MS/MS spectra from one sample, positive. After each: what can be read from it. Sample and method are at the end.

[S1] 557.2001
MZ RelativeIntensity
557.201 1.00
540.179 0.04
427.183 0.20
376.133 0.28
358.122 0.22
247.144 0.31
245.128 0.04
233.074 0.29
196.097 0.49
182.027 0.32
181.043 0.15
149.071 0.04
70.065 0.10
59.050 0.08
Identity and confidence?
Low-mass fragments fit 70.065 C4H8N+, 59.050 C3H7O+. Possible markers: 70.065 (proline immonium). Elutes at 3.5 min.

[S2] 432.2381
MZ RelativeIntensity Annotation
387.180 0.05 C22H27O6+
147.066 0.05 C6H11O4+
133.065 0.17 C9H9O+
121.065 0.26 C8H9O+
105.070 1.00 C8H9+
83.049 0.04 C5H7O+
69.034 0.07 C4H5O+
Identity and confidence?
Ion C24H34NO6+, likely [M+NH4]+ of C24H30O6; structure open. Elutes at 3.6 min.
Possible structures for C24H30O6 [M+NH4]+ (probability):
- 10% Dimethyldibenzylidene sorbitol, Cc1ccc(C2OC3COC(c4ccc(C)c(C)c4)OC3C(C(O)CO)O2)cc1C
- 8% Cc1ccc(C2OC3COC(c4ccc(C(C)C)cc4)OC3C(C(O)CO)O2)cc1 (in silico)
- 5% Cc1ccc(C2OC3COC(c4ccc(C)cc4C)OC3C(C(O)CO)O2)c(C)c1
- 4% CCc1ccc(C2OC3COC(c4ccc(CC)cc4)OC3C(C(O)CO)O2)cc1
- 73% not listed

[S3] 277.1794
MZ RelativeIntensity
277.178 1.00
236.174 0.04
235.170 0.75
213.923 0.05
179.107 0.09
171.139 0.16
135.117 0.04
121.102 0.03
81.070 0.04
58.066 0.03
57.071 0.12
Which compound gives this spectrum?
Formula candidates: C17H25O3+ 0.69. Assuming C17H25O3+: main product ions: 235.170 C15H23O2+, 179.107 C11H15O2+, 171.139 C10H19O2+, 135.117 C10H15+, 121.102 C9H13+, 81.070 C6H9+, 57.071 C4H9+. Precursor loses C2H2O to 235.170. Elutes at 3.6 min.

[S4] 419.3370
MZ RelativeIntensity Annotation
365.306 0.80 C23H41O3+
347.295 1.00 C23H39O2+
329.284 0.19 C23H37O+
135.117 0.33 C10H15+
127.112 0.20 C8H15O+
121.101 0.39 C9H13+
109.101 0.33 C8H13+
107.086 0.23 C8H11+
95.086 0.47 C7H11+
93.070 0.25 C7H9+
81.070 0.48 C6H9+
69.070 0.20 C5H9+
67.055 0.29 C5H7+
57.070 0.40 C4H9+
What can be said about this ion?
Ion formula probably C23H47O6+. Another ion of the same compound would help confirm this. Elutes at 3.6 min.

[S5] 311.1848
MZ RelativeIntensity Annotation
311.185 0.05 C17H27O5+ precursor
293.175 0.06 C17H25O4+
255.123 0.17 C13H19O5+
238.116 0.06
237.112 0.81 C13H17O4+
210.121 0.06
209.117 1.00 C12H17O3+
153.055 0.10 C8H9O3+
111.044 0.05 C6H7O2+
57.070 0.14 C4H9+
Annotation?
Ion C17H27O5+, likely [M+H]+ of C17H26O5; structure open. Elutes at 3.6 min.

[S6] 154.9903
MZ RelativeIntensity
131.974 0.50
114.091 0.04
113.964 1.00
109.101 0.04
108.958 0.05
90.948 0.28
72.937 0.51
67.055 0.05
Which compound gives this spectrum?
Likely inorganic or metal-containing ion. Elutes at 3.6 min.

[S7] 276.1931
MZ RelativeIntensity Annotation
276.193 1.00 C15H27NNaO2+ precursor
235.169 0.05 C15H23O2+
149.023 0.05
134.068 0.04
133.065 0.46 C9H9O+
105.070 0.02 C8H9+
What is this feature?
Ion formula probably C15H27NNaO2+. Another ion of the same compound would help confirm this. Elutes at 3.7 min.

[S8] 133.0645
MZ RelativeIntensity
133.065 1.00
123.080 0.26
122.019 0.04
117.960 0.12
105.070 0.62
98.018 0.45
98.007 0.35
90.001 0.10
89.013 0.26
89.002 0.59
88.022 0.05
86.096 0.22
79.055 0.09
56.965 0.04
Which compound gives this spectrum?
Precursor loses CO to 105.070. Low-mass fragments fit 105.070 C8H9+, 86.096 C5H12N+, 79.055 C6H7+. Possible markers: 86.096 (leucine or isoleucine immonium). Elutes at 3.7 min.

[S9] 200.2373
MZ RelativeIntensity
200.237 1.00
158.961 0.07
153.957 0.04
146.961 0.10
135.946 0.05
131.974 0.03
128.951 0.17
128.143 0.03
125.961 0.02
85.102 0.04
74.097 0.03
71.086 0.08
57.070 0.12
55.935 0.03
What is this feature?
Composition C13H30N+; not identified further. Elutes at 3.7 min.

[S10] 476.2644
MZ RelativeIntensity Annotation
419.242 0.07 C24H35O6+
297.132 0.37
279.122 0.07 C15H19O5+
134.069 0.04
133.065 1.00 C9H9O+
119.086 0.16 C9H11+
89.060 0.08
83.049 0.05 C5H7O+
81.034 0.07 C5H5O+
80.948 0.05
Identity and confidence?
Ion formula probably C26H38NO7+. Elutes at 3.7 min.

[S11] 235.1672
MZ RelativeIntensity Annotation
235.168 1.00 C13H24NaO2+ precursor
205.137 0.03
204.948 0.03
179.106 0.06
123.117 0.03 C9H15+
107.086 0.04 C8H11+
105.861 0.03
95.085 0.03 C7H11+
81.070 0.04 C6H9+
57.071 0.12 C4H9+
Which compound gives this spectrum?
Ion formula probably C13H24NaO2+. Elutes at 3.7 min.

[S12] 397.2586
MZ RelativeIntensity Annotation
323.186 0.21 C18H27O5+
285.134 0.24 C14H21O6+
268.127 0.08
267.123 1.00 C14H19O5+
219.175 0.12 C15H23O+ (piece *Cc1cc(C(C)(C)C)c(O)c(C(C)(C)C)c1)
163.112 0.16 C11H15O+
149.060 0.21 C9H9O2+
119.086 0.17 C9H11+
119.071 0.09 C5H11O3+ (piece *CC(CO)(CO)CO)
107.049 0.25 C7H7O+ hydroxybenzyl
101.060 0.09 C5H9O2+
83.049 0.09 C5H7O+
71.050 0.11 C4H7O+
What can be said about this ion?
Likely CC(C)(C)c1cc(CCC(=O)OCC(CO)(CO)CO)cc(C(C)(C)C)c1O (C22H36O6, [M+H]+). Elutes at 3.7 min.
Possible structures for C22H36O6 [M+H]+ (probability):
- 70% CC(C)(C)c1cc(CCC(=O)OCC(CO)(CO)CO)cc(C(C)(C)C)c1O
- 3% CC(C)(C)c1cc(CCC(=O)C(O)C(CO)(CO)CO)cc(C(C)(C)C)c1O
- 27% not listed

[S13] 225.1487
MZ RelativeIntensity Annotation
225.149 1.00 C13H21O3+ precursor
201.975 0.05
184.025 0.15
167.107 0.06 C10H15O2+
162.008 0.18
161.970 0.08
159.970 0.07
153.091 0.47 C9H13O2+
143.997 0.07
125.096 0.45 C8H13O+
125.071 0.07
117.980 0.06
109.101 0.16 C8H13+
95.086 0.14 C7H11+
Best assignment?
Ion formula probably C13H21O3+. Elutes at 3.7 min.

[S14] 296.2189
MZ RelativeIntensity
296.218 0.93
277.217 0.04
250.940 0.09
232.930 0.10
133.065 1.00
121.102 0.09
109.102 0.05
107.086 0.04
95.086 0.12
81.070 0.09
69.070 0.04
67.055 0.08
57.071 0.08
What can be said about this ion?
Low-mass fragments fit 95.086 C7H11+, 81.070 C6H9+, 67.055 C5H7+, 57.071 C4H9+. Elutes at 3.7 min.

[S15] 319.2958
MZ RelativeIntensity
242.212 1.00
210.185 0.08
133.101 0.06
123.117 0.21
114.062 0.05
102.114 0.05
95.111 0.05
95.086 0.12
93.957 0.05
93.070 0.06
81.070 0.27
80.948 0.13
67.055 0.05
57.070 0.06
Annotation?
Formula candidates: C17H39N2O3+ 0.27. Low-mass fragments fit 95.086 C7H11+, 93.070 C7H9+, 81.070 C6H9+, 57.070 C4H9+. Elutes at 3.7 min.

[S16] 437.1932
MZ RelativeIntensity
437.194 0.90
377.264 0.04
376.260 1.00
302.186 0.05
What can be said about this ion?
Ion formula probably C24H30NaO6+. A better scan would help confirm this. Much of the strong signal is not assigned to this ion. Elutes at 3.7 min.

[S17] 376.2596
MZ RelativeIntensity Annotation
376.260 1.00 C21H34N3O3+ precursor
358.249 0.01 C21H32N3O2+
303.188 0.02
302.186 0.14 C17H24N3O2+
294.190 0.01
293.185 0.07
292.202 0.06 C16H26N3O2+ (piece *Nc1cc(NC(=O)C(C)(C)C)cc(NC(=O)C(C)(C)C)c1)
275.175 0.03 C16H23N2O2+ (piece *c1cc(NC(=O)C(C)(C)C)cc(NC(=O)C(C)(C)C)c1)
219.113 0.01 C12H15N2O2+
218.129 0.02 C12H16N3O+
210.113 0.01 C11H16NO3+
209.129 0.06 C11H17N2O2+
126.055 0.01 C6H8NO2+
57.070 0.10 C4H9+ (piece *C(C)(C)C)
Identity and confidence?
Likely CC(C)(C)C(=O)Nc1cc(NC(=O)C(C)(C)C)cc(NC(=O)C(C)(C)C)c1 (C21H33N3O3, [M+H]+). Elutes at 3.7 min.
Possible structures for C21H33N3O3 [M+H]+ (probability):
- 76% CC(C)(C)C(=O)Nc1cc(NC(=O)C(C)(C)C)cc(NC(=O)C(C)(C)C)c1
- 24% not listed

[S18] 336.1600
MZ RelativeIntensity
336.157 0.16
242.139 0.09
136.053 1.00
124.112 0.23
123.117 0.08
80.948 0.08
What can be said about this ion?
Low-mass fragments fit 124.112 C8H14N+, 123.117 C9H15+. Elutes at 3.8 min.

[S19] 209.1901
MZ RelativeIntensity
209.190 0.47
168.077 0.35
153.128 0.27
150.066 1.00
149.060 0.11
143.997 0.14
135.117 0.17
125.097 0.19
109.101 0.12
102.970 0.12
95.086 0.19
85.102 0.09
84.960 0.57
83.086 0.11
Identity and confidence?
Composition C14H25O+; not identified further. Much of the strong signal is not assigned to this ion. Elutes at 3.8 min.

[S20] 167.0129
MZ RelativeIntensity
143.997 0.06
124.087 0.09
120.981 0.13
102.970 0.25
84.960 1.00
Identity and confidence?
Likely inorganic or metal-containing ion. Elutes at 3.8 min.

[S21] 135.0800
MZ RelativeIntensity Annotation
135.081 0.11 C9H11O+ precursor
109.065 0.07 C7H9O+
108.089 0.05
107.086 1.00 C8H11+
105.070 0.10 C8H9+
91.054 0.10 C7H7+
Which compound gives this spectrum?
Ion C9H11O+, likely [M+H]+ of C9H10O; structure open. Elutes at 3.9 min.
Possible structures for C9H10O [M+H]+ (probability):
- 15% 3,4-Dimethylbenzaldehyde, Cc1ccc(C=O)cc1C
- 7% 2,4-Dimethylbenzaldehyde, Cc1ccc(C=O)c(C)c1
- 4% 3,5-Dimethylbenzaldehyde, Cc1cc(C)cc(C=O)c1
- 74% not listed

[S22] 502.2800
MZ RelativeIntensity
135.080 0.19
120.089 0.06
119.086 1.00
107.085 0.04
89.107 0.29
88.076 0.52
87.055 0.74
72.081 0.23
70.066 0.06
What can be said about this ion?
Low-mass fragments fit 119.086 C9H11+, 89.107 C4H13N2+, 88.076 C4H10NO+, 87.055 C3H7N2O+, 72.081 C4H10N+, 70.066 C4H8N+. Elutes at 3.9 min.

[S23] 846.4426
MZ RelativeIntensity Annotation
415.212 0.15 C24H31O6+
281.138 0.05 C15H21O5+
135.081 0.29 C9H11O+
119.086 1.00 C9H11+
107.086 0.04 C8H11+
Which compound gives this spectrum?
Ion formula probably C48H64NO12+. Another ion of the same compound would help confirm this. Elutes at 3.9 min.

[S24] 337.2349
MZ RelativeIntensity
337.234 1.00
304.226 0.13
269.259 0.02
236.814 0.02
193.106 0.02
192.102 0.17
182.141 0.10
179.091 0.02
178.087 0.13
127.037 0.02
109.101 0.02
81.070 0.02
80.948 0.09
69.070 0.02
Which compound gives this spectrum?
Composition C18H34NaO4+; not identified further. A better scan would help confirm this. Elutes at 3.9 min.

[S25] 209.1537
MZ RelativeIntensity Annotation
209.154 0.50 C13H21O2+ precursor
168.077 0.30
167.107 0.33 C10H15O2+
163.148 0.28 C12H19+
153.091 0.96 C9H13O2+
150.066 1.00
139.112 0.20 C9H15O+
125.096 0.22 C8H13O+
123.117 0.62 C9H15+
121.101 0.23 C9H13+
109.101 0.65 C8H13+
107.086 0.28 C8H11+
84.960 0.43
57.070 0.75 C4H9+
Which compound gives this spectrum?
Composition C13H21O2+; not identified further. Elutes at 3.9 min.

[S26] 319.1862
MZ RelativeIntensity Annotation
170.118 0.31 C9H16NO2+
140.120 0.13
125.096 0.50 C8H13O+
123.117 1.00 C9H15+
122.109 0.35
115.039 0.14 C5H7O3+
107.086 0.23 C8H11+
86.060 0.30 C4H8NO+
84.045 0.87 C4H6NO+
83.086 0.12 C6H11+
83.049 0.38 C5H7O+
56.063 0.15
56.050 0.38 C3H6N+
55.055 0.28 C4H7+
Annotation?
Ion C14H27N2O6+, likely [M+NH4]+ of C14H23NO6; structure open. Another ion of the same compound would help confirm this. Elutes at 3.9 min.

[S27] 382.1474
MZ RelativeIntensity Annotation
382.148 0.20 C16H25NNaO8+ precursor
335.147 0.28
213.037 1.00 C7H10NaO6+
123.117 0.05 C9H15+
59.050 0.08 C3H7O+
What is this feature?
Ion formula probably C16H25NNaO8+. Elutes at 3.9 min.

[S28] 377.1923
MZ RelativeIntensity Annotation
170.118 0.35
140.120 0.17
125.096 0.67 C8H13O+
123.117 0.88 C9H15+
122.109 0.39
115.039 0.42 C5H7O3+
112.088 0.17
107.086 0.25 C8H11+
86.060 0.38
84.045 1.00
83.086 0.17 C6H11+
83.049 0.32 C5H7O+
56.050 0.44
55.055 0.30 C4H7+
What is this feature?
Ion formula probably C19H30NaO6+. A better scan would help confirm this. Elutes at 3.9 min.

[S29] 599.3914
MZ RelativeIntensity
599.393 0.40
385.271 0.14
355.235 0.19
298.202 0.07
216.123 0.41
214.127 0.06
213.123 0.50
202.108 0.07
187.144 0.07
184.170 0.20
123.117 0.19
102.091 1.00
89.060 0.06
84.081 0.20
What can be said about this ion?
Formula candidates: C31H55N2O9+ 0.32. Low-mass fragments fit 123.117 C9H15+, 102.091 C5H12NO+, 89.060 C4H9O2+, 84.081 C5H10N+. Possible markers: 84.081 (lysine or pipecolate immonium). Elutes at 4.0 min.

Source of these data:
Source given for the study: environmental samples
MS platform: Q Exactive
Preparation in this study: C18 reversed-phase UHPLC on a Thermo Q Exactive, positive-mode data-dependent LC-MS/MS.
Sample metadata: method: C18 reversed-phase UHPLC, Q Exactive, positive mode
Study: EMP 500 Metabolomics
Accession: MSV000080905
